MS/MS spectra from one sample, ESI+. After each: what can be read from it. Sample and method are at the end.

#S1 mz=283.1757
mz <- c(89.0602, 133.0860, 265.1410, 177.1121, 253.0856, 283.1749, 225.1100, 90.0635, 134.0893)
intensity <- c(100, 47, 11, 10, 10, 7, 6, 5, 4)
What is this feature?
[M+H]+ of C12H26O7, probably Hexaethylene glycol, OCCOCCOCCOCCOCCOCCO. Observed at 1.6 min.
Ranked candidates for C12H26O7 [M+H]+: Hexaethylene glycol, OCCOCCOCCOCCOCCOCCO: 0.77; other: 0.23
Peak assignments: 89.0602 = C4H9O2+; 133.0860 = C6H13O3+; 177.1121 = C8H17O4+; 283.1749 = C12H27O7+ precursor

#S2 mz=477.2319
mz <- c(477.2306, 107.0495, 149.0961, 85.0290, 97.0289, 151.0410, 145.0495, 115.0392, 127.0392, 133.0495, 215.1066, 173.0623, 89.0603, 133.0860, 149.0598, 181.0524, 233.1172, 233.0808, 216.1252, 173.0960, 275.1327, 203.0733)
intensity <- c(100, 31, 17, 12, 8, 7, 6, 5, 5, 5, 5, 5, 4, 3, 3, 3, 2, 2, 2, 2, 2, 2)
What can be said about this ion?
Low-mass fragments fit 149.0961 C10H13O+, 133.0860 C6H13O3+, 127.0392 C6H7O3+, 115.0392 C5H7O3+, 107.0495 C7H7O+, 97.0289 C5H5O2+, 89.0603 C4H9O2+, 85.0290 C4H5O2+. Observed at 2.1 min.

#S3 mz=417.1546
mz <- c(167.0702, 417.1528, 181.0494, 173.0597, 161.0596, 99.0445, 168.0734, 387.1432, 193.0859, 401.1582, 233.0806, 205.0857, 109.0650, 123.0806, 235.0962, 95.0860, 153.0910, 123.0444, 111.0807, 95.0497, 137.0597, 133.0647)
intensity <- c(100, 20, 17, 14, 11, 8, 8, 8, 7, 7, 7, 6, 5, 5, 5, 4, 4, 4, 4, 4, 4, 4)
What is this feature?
Ion C22H25O8+, likely [M+H]+ of C22H24O8; structure open. Observed at 2.9 min.
Ranked candidates: COc1cc(C2OCC3C(c4cc(OC)c5c(c4)OCO5)OCC23)cc(OC)c1O as [M+H]+: 0.07; COc1cc(C2OCC3C(c4cc(OC)c(O)c(OC)c4)OCC23)cc(C=O)c1O as [M+H]+: 0.04; Ciwujiatone, COc1cc(C(=O)C2COC(c3cc(OC)c(O)c(OC)c3)C2CO)cc(OC)c1O as [M+H-H2O]+: 0.04; 1-Acetoxypinoresinol, COc1cc(C2OCC3(OC(C)=O)C(c4ccc(O)c(OC)c4)OCC23)ccc1O as [M+H]+: 0.04; other: 0.81
Peak assignments: 95.0860 = C7H11+; 99.0445 = C5H7O2+; 109.0650 = C7H9O+; 161.0596 = C10H9O2+; 167.0702 = C9H11O3+; 173.0597 = C11H9O2+; 181.0494 = C9H9O4+; 193.0859 = C11H13O3+; 205.0857 = C12H13O3+; 233.0806 = C13H13O4+; 235.0962 = C13H15O4+; 387.1432 = C21H23O7+ (loss of CH2O); 417.1528 = C22H25O8+ precursor

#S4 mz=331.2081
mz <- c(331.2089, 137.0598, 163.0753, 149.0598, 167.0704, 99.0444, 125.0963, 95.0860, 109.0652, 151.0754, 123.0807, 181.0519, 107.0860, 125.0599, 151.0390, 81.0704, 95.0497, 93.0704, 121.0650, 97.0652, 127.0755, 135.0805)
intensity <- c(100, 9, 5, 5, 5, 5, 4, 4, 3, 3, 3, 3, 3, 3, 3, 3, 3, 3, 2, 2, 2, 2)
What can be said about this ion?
Low-mass fragments fit 135.0805 C9H11O+, 127.0755 C7H11O2+, 125.0599 C7H9O2+, 121.0650 C8H9O+, 109.0652 C7H9O+, 107.0860 C8H11+, 99.0444 C5H7O2+, 97.0652 C6H9O+, 95.0860 C7H11+, 95.0497 C6H7O+, 93.0704 C7H9+, 81.0704 C6H9+. Observed at 2.9 min.

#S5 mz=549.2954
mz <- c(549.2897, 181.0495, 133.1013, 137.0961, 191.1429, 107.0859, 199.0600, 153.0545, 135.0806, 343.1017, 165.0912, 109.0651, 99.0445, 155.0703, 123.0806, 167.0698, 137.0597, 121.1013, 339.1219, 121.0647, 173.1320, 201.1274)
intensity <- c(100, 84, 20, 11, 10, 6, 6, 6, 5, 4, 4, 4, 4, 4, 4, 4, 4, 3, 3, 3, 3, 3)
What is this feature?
Low-mass fragments fit 137.0961 C9H13O+, 135.0806 C9H11O+, 133.1013 C10H13+, 107.0859 C8H11+. Candidate ion formulas, none certain: C32H41N2O6+, score 0.33. Observed at 3.2 min.

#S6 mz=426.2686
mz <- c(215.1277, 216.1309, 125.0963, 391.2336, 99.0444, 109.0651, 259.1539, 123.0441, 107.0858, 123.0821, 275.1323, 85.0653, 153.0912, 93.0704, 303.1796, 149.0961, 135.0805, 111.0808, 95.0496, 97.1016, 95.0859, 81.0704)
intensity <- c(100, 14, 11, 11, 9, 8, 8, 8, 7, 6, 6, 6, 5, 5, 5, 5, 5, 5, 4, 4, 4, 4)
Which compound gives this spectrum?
Best ion formula, uncertain: C19H40NO9+. Observed at 3.3 min.
Peak assignments: 81.0704 = C6H9+; 85.0653 = C5H9O+; 93.0704 = C7H9+; 95.0496 = C6H7O+; 95.0859 = C7H11+; 97.1016 = C7H13+; 99.0444 = C5H7O2+; 107.0858 = C8H11+; 109.0651 = C7H9O+; 111.0808 = C7H11O+; 123.0441 = C7H7O2+; 135.0805 = C9H11O+; 149.0961 = C10H13O+; 153.0912 = C9H13O2+; 215.1277 = C11H19O4+; 391.2336 = C19H35O8+ (loss of H2O + NH3)

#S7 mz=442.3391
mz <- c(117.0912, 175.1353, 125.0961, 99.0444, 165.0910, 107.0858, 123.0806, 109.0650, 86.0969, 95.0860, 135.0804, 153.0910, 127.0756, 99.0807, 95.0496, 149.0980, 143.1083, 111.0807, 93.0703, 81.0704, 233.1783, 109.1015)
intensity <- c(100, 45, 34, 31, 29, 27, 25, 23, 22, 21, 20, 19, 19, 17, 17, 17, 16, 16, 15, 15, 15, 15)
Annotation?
Best ion formula, uncertain: C21H48NO8+. Observed at 3.6 min.
Peak assignments: 81.0704 = C6H9+; 93.0703 = C7H9+; 95.0496 = C6H7O+; 95.0860 = C7H11+; 99.0444 = C5H7O2+; 99.0807 = C6H11O+; 107.0858 = C8H11+; 109.0650 = C7H9O+; 109.1015 = C8H13+; 111.0807 = C7H11O+; 117.0912 = C6H13O2+; 127.0756 = C7H11O2+; 135.0804 = C9H11O+; 153.0910 = C9H13O2+; 165.0910 = C10H13O2+; 175.1353 = C12H17N+•; 233.1783 = C15H23NO+•

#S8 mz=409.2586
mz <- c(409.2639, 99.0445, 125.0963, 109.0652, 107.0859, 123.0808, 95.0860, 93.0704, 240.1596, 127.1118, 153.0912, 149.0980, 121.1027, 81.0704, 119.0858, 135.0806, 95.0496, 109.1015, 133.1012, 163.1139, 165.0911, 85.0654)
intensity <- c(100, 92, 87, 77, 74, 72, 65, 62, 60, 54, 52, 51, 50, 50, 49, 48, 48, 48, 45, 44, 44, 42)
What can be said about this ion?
Candidate ion formulas, none certain: C23H37O6+, score 0.89. Assuming C23H37O6+: fragments: 165.0911 C10H13O2+, 153.0912 C9H13O2+, 135.0806 C9H11O+, 133.1012 C10H13+, 127.1118 C8H15O+, 119.0858 C9H11+, 109.1015 C8H13+, 109.0652 C7H9O+, 107.0859 C8H11+, 99.0445 C5H7O2+, 95.0860 C7H11+, 95.0496 C6H7O+, 93.0704 C7H9+, 85.0654 C5H9O+, 81.0704 C6H9+. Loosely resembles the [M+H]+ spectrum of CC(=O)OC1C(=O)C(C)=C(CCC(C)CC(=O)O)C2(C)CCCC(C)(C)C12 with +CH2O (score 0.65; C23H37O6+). Observed at 4.2 min.

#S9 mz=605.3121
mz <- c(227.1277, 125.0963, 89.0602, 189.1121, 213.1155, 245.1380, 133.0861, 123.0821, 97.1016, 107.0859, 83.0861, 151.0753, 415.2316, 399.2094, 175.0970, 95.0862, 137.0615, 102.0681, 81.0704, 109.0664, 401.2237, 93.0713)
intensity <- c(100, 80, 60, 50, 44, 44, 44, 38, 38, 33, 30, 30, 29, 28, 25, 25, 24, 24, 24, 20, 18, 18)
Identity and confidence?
Low-mass fragments fit 133.0861 C6H13O3+, 107.0859 C8H11+, 97.1016 C7H13+, 95.0862 C7H11+, 89.0602 C4H9O2+, 83.0861 C6H11+, 81.0704 C6H9+. Observed at 4.3 min.

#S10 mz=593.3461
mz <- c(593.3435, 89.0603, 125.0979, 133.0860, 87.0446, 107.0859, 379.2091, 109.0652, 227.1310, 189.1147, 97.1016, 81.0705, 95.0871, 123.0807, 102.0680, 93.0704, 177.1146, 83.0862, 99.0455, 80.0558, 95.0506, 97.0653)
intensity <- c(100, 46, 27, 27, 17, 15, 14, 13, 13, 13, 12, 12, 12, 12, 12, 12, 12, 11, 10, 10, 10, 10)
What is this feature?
Low-mass fragments fit 133.0860 C6H13O3+, 109.0652 C7H9O+, 107.0859 C8H11+, 97.1016 C7H13+, 97.0653 C6H9O+, 93.0704 C7H9+, 89.0603 C4H9O2+, 87.0446 C4H7O2+, 83.0862 C6H11+, 81.0705 C6H9+. Observed at 4.4 min.

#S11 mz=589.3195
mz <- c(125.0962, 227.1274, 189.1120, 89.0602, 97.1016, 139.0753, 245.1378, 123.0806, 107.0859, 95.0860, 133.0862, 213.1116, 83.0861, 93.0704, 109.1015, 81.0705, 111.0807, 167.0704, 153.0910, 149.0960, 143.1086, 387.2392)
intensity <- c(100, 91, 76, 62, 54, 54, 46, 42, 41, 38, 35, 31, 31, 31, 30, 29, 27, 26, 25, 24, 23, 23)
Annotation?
Low-mass fragments fit 133.0862 C6H13O3+, 111.0807 C7H11O+, 109.1015 C8H13+, 107.0859 C8H11+, 97.1016 C7H13+, 95.0860 C7H11+, 93.0704 C7H9+, 89.0602 C4H9O2+, 83.0861 C6H11+, 81.0705 C6H9+. Observed at 4.4 min.

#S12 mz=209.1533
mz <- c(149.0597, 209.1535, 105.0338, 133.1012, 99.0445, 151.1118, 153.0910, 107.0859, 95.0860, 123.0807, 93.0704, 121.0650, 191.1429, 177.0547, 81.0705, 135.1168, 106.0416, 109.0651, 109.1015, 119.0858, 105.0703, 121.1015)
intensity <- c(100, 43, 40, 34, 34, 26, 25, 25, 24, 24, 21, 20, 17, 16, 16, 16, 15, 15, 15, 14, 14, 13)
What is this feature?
Ion C13H21O2+, likely [M+H]+ of C13H20O2; structure open. Observed at 4.4 min.
Ranked candidates for C13H20O2 [M+H]+: CC(=O)C=CC12OC1(C)CCCC2(C)C: 0.06; CC1=CC(=O)CC(C)(C)C1C=CC(C)O: 0.06; other: 0.88
Peak assignments: 81.0705 = C6H9+; 93.0704 = C7H9+; 95.0860 = C7H11+; 99.0445 = C5H7O2+; 105.0338 = C7H5O+; 105.0703 = C8H9+; 106.0416 = C7H6O+•; 107.0859 = C8H11+; 109.0651 = C7H9O+; 109.1015 = C8H13+; 119.0858 = C9H11+ (loss of C4H10O2); 121.0650 = C8H9O+ (loss of C5H12O); 121.1015 = C9H13+ (loss of C4H8O2); 133.1012 = C10H13+ (loss of C3H8O2); 135.1168 = C10H15+ (loss of C3H6O2); 151.1118 = C10H15O+ (loss of C3H6O); 153.0910 = C9H13O2+ (loss of C4H8); 191.1429 = C13H19O+ (loss of H2O); 209.1535 = C13H21O2+ precursor

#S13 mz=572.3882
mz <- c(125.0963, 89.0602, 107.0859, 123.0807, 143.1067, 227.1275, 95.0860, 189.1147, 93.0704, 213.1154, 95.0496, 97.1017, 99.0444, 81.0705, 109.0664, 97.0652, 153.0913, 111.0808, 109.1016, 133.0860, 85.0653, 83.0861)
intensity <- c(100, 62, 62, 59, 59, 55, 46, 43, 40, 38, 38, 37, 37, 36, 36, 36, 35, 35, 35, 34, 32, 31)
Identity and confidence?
Low-mass fragments fit 143.1067 C8H15O2+, 133.0860 C6H13O3+, 111.0808 C7H11O+, 109.1016 C8H13+, 107.0859 C8H11+, 99.0444 C5H7O2+, 97.1017 C7H13+, 97.0652 C6H9O+, 95.0860 C7H11+, 95.0496 C6H7O+, 93.0704 C7H9+, 89.0602 C4H9O2+, 85.0653 C5H9O+, 83.0861 C6H11+, 81.0705 C6H9+. Observed at 4.4 min.

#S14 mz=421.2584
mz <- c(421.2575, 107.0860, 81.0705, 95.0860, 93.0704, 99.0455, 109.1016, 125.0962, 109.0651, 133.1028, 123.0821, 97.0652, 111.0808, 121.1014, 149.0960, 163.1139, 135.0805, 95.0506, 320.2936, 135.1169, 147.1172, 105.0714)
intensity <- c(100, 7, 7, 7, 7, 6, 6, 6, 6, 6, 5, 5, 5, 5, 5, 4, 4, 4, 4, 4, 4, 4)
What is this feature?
Ion formula C24H37O6+; adduct and structure open. A better scan would help confirm this. Observed at 4.5 min.
Peak assignments: 81.0705 = C6H9+; 93.0704 = C7H9+; 95.0860 = C7H11+; 97.0652 = C6H9O+; 107.0860 = C8H11+; 109.0651 = C7H9O+; 109.1016 = C8H13+; 111.0808 = C7H11O+; 121.1014 = C9H13+; 135.0805 = C9H11O+; 135.1169 = C10H15+; 147.1172 = C11H15+; 149.0960 = C10H13O+; 421.2575 = C24H37O6+ precursor

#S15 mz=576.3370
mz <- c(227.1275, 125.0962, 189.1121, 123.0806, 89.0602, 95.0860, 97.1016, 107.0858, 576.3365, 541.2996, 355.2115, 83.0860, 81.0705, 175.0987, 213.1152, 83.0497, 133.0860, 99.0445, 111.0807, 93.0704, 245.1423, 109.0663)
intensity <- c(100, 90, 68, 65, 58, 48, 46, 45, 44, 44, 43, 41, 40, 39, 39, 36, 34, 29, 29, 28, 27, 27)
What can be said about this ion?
Neutral losses: H2O + NH3 to 541.2996. Candidate ion formulas, none certain: C28H50NO11+, score 0.66. Assuming C28H50NO11+: fragment formulas: 541.2996 C28H45O10+, 355.2115 C19H31O6+, 227.1275 C12H19O4+, 189.1121 C9H17O4+, 133.0860 C6H13O3+, 111.0807 C7H11O+, 107.0858 C8H11+, 99.0445 C5H7O2+, 97.1016 C7H13+, 95.0860 C7H11+, 93.0704 C7H9+, 89.0602 C4H9O2+, 83.0860 C6H11+, 83.0497 C5H7O+, 81.0705 C6H9+. Observed at 4.5 min.

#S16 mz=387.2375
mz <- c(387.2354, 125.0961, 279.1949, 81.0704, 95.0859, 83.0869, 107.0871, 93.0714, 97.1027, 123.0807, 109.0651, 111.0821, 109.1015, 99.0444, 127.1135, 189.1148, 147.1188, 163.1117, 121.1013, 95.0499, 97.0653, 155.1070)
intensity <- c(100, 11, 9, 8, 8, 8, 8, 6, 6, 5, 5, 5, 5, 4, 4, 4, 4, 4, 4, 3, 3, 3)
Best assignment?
Low-mass fragments fit 155.1070 C9H15O2+, 121.1013 C9H13+, 109.1015 C8H13+, 109.0651 C7H9O+, 99.0444 C5H7O2+, 97.0653 C6H9O+, 95.0859 C7H11+, 95.0499 C6H7O+, 81.0704 C6H9+. Candidate ion formulas, none certain: C20H35O7+, score 0.27. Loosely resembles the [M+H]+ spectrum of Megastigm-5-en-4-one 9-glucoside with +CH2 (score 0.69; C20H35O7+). Observed at 4.6 min.

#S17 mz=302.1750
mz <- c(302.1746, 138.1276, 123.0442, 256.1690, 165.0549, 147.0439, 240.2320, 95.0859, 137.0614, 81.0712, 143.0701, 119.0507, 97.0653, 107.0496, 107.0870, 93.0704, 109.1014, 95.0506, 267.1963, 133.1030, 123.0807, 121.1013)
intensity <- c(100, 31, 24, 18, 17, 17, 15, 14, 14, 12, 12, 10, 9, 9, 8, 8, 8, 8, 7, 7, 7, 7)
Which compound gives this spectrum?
Ion C18H24NO3+, likely [M+H]+ of C18H23NO3; structure open. Observed at 4.7 min.
Peak assignments: 93.0704 = C7H9+; 95.0859 = C7H11+; 97.0653 = C6H9O+; 107.0496 = C7H7O+; 109.1014 = C8H13+; 121.1013 = C9H13+; 123.0442 = C7H7O2+; 138.1276 = C9H16N+; 143.0701 = C7H11O3+; 147.0439 = C9H7O2+; 165.0549 = C9H9O3+; 256.1690 = C17H22NO+ (loss of CH2O2); 302.1746 = C18H24NO3+ precursor

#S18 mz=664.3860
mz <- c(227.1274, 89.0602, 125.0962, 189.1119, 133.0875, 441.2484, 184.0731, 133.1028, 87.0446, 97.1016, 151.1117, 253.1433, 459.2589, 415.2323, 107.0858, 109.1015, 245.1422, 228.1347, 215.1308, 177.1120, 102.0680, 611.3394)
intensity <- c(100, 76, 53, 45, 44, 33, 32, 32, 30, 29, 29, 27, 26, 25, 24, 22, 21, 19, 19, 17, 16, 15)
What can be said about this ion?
Low-mass fragments fit 109.1015 C8H13+, 107.0858 C8H11+, 97.1016 C7H13+, 89.0602 C4H9O2+, 87.0446 C4H7O2+. Observed at 4.8 min.

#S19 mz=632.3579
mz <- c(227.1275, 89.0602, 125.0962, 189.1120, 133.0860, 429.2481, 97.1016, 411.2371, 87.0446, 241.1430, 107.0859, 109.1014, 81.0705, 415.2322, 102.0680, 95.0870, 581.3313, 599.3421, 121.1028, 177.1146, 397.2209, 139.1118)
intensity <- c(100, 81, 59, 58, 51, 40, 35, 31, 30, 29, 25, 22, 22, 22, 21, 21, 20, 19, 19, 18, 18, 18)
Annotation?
Low-mass fragments fit 139.1118 C9H15O+, 133.0860 C6H13O3+, 109.1014 C8H13+, 107.0859 C8H11+, 97.1016 C7H13+, 89.0602 C4H9O2+, 87.0446 C4H7O2+, 81.0705 C6H9+. Observed at 5.0 min.

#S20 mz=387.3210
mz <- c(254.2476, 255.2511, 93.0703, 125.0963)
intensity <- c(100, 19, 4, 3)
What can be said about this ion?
Ion C21H43N2O4+, likely [M+H]+ of C21H42N2O4; structure open. Observed at 5.1 min.
Ranked candidates for C21H42N2O4 [M+H]+: CCCCCCCCCCCCCC(=O)NCCN(CCO)CCC(=O)O: 0.08; CCCCCCCCCCCCCC(=O)NCCN(CCO)C(C)C(=O)O: 0.03; other: 0.89
Peak assignments: 254.2476 = C16H32NO+

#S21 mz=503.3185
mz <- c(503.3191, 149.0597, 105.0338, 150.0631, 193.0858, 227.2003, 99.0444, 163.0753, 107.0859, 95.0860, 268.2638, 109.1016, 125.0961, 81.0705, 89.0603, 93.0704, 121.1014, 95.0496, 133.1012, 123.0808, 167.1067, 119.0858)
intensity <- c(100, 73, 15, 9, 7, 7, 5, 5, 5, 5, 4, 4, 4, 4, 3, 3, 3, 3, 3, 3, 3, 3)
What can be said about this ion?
Low-mass fragments fit 109.1016 C8H13+, 107.0859 C8H11+, 99.0444 C5H7O2+, 95.0860 C7H11+. Observed at 5.1 min.

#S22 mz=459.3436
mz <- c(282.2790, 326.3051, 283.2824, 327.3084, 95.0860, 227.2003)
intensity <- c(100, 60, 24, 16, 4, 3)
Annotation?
Candidate ion formulas, none certain: C24H47N2O6+, score 0.19. Observed at 5.1 min.

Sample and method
Organism or sample type: Homo sapiens
MS platform: Q Exactive
Run details: material: skin swab
Data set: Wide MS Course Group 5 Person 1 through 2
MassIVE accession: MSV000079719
